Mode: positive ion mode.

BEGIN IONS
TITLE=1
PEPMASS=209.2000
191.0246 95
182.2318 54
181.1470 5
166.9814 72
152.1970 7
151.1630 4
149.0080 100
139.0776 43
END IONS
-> Likely siloxane background ion. A better scan would help confirm this. Confidence 0.89. Retention time: 25.0 min.

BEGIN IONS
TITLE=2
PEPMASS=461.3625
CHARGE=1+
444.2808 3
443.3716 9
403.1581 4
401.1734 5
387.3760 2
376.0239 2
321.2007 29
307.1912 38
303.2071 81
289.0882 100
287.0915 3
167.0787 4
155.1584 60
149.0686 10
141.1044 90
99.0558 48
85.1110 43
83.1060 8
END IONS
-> The ion is C29H49O4+. A better scan would help confirm this. Some main peaks are unassigned, so the spectrum may be mixed. Retention time: 25.1 min.

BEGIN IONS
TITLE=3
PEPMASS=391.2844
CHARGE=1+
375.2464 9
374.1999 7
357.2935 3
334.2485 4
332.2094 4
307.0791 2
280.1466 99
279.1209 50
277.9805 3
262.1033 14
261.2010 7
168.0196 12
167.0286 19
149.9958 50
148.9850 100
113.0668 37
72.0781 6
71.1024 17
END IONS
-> Ion formula probably C24H39O4+. A better scan would help confirm this. Some main peaks are unassigned, so the spectrum may be mixed. Retention time: 25.3 min.

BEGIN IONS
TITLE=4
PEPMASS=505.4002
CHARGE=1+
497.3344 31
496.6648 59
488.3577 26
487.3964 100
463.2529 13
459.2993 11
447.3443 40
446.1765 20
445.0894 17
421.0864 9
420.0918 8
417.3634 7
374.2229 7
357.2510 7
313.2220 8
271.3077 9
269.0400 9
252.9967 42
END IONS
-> Ion formula probably C30H53N2O4+. A better scan would help confirm this. Retention time: 25.3 min.

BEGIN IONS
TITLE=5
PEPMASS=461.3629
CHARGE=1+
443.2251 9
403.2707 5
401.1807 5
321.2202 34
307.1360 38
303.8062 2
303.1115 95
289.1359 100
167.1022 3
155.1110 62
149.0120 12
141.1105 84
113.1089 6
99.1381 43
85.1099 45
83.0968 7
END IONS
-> The ion is C29H49O4+. A better scan would help confirm this. Some main peaks are unassigned, so the spectrum may be mixed. Retention time: 25.4 min.

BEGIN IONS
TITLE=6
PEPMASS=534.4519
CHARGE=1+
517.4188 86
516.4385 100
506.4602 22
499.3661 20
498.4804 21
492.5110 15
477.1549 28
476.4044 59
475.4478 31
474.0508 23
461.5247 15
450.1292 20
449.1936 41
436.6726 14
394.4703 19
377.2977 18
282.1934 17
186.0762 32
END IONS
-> Ion formula probably C33H60NO4+. Retention time: 25.6 min.

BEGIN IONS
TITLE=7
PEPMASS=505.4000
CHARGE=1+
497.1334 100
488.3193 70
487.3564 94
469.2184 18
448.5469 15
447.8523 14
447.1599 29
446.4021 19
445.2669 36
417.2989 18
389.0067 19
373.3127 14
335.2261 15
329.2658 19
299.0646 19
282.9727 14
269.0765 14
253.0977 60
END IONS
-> Ion formula probably C30H53N2O4+. A better scan would help confirm this. Retention time: 25.8 min.

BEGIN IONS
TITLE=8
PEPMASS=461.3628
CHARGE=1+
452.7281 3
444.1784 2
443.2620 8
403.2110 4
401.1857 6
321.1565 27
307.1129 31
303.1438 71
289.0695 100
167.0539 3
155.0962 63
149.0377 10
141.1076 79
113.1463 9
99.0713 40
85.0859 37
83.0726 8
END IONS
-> The ion is C29H49O4+. A better scan would help confirm this. Some main peaks are unassigned, so the spectrum may be mixed. Retention time: 26.0 min.

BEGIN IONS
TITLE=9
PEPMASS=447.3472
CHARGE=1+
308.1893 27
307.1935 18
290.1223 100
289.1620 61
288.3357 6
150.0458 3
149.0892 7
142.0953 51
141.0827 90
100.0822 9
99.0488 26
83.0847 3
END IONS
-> Ion formula probably C28H47O4+. A better scan would help confirm this. Some main peaks are unassigned, so the spectrum may be mixed. Retention time: 26.2 min.

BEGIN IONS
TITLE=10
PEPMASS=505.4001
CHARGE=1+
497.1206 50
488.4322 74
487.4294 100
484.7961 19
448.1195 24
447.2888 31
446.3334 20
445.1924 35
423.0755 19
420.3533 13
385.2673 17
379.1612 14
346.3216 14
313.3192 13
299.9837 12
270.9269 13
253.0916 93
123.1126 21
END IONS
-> Ion formula probably C30H53N2O4+. A better scan would help confirm this. Retention time: 26.5 min.

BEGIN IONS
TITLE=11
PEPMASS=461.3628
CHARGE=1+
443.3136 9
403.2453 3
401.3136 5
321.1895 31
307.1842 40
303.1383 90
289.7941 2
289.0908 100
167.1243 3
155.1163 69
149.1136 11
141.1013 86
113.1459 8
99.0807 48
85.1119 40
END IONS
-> Ion formula probably C29H49O4+. A better scan would help confirm this. Some main peaks are unassigned, so the spectrum may be mixed. Retention time: 26.5 min.

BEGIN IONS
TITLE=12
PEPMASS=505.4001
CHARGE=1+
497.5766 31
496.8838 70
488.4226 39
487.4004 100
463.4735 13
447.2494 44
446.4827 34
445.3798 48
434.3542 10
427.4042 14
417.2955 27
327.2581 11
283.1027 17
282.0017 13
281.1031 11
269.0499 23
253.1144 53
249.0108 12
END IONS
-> Ion formula probably C30H53N2O4+. A better scan would help confirm this. Retention time: 26.9 min.

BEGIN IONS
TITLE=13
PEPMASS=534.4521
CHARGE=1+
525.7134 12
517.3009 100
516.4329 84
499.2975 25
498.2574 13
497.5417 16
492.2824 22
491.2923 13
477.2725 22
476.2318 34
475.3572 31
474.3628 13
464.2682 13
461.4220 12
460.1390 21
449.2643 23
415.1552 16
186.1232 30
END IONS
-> Ion formula probably C33H60NO4+. Retention time: 27.0 min.

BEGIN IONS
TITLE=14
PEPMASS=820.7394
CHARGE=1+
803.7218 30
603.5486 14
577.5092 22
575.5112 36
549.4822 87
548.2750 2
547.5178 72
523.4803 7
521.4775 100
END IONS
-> Ion formula probably C51H98NO6+. Retention time: 27.1 min.

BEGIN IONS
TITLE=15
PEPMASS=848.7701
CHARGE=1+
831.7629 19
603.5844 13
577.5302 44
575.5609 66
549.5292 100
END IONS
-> The ion is C53H102NO6+. A better scan would help confirm this. Retention time: 27.6 min.

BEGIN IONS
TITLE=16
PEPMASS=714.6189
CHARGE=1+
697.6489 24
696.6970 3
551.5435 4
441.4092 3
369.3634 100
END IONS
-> Ion formula probably C49H80NO2+. A better scan would help confirm this. Retention time: 27.8 min.

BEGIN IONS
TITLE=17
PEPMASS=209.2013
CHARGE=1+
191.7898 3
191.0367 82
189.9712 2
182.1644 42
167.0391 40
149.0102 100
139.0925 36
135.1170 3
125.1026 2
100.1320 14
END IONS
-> The ion is C13H25N2+. A better scan would help confirm this. Some main peaks are unassigned, so the spectrum may be mixed. Retention time: 27.8 min.

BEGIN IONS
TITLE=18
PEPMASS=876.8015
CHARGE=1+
859.8069 13
603.5715 56 C40H75O3+
577.5585 100 C38H73O3+
END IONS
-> Ion formula probably C55H106NO6+. Retention time: 28.0 min.

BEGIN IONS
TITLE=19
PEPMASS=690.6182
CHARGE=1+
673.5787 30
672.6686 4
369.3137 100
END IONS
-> Ion formula probably C47H80NO2+. A better scan would help confirm this. Retention time: 28.0 min.

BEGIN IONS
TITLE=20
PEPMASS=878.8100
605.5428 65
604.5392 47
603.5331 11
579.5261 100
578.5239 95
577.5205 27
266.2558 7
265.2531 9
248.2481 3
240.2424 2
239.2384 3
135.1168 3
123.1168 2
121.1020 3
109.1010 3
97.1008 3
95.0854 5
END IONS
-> The ion is C55H106NO6+. What was isolated is the M+2 isotope of that ion. Retention time: 28.0 min.

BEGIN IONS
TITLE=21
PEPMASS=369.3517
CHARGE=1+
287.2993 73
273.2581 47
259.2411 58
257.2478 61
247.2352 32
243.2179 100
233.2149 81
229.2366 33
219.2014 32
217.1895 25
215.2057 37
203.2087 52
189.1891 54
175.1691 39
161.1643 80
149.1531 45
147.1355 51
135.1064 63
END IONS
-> Ion formula probably C27H45+. A better scan would help confirm this. Some main peaks are unassigned, so the spectrum may be mixed. Retention time: 28.1 min.

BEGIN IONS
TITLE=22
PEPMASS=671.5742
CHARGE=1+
671.5751 83 precursor
370.3562 3
369.3525 16 C27H45+
304.2337 13
303.2301 100 C18H32NaO2+
175.1486 3
161.1329 5 C12H17+
149.1328 3
147.1173 5 C11H15+
135.1172 3
109.1014 2
END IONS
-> Tentatively the lipid CE 18:2 (C45H76O2, [M+Na]+). Confidence 0.58. Retention time: 28.3 min.

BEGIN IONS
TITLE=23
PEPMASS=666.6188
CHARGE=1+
649.5057 19
648.6702 17
631.5062 17
610.4413 14
609.4744 4
607.6996 5
581.3075 3
369.3400 100 C26H43N+•
END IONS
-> The ion is C45H80NO2+. A better scan would help confirm this. Confidence 0.98. Retention time: 28.5 min.

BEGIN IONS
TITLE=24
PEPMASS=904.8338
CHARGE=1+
887.7905 14
631.5640 10
605.5026 100 C37H67NO5+•
603.6865 53
577.5306 10
END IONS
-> Ion formula probably C57H110NO6+. Confidence 0.77. Retention time: 28.5 min.

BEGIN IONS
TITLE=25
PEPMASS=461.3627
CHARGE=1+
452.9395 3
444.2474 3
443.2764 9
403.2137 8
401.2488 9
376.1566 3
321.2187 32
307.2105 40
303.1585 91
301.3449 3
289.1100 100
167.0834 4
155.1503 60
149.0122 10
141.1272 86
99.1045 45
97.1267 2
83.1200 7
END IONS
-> Ion formula probably C29H49O4+. Some main peaks are unassigned, so the spectrum may be mixed. Retention time: 28.7 min.

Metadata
MS platform: LTQ Velos ETD
Method: LC-MS/MS lipidomics, positive mode
Run type: pooled QC
Dataset: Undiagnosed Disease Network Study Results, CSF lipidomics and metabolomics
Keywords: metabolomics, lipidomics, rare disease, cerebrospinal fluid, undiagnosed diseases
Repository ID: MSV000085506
